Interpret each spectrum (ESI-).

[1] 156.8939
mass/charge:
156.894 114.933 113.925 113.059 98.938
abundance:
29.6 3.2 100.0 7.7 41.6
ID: Likely inorganic or metal-containing ion. (p = 0.80) The spectrum may be mixed. RT = 1432 s CE 21.5.

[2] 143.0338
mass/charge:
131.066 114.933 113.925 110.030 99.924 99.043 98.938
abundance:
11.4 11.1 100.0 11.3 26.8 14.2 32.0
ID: Likely inorganic or metal-containing ion. (p = 0.80) The spectrum may be mixed. RT = 1432 s CE 21.5.

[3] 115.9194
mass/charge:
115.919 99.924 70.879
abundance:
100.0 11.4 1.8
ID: Likely inorganic or metal-containing ion. A better scan would help confirm this. (p = 0.78). RT = 1433 s CE 21.5.

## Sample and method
Sample origin: Solanum lycopersicum
Acquired on: Thermo Q Exactive Plus Orbitrap
Method: C30 reversed phase, negative mode
Treatment: control (no waterlogging)
Material: roots
Strain: Moneymaker
Extract: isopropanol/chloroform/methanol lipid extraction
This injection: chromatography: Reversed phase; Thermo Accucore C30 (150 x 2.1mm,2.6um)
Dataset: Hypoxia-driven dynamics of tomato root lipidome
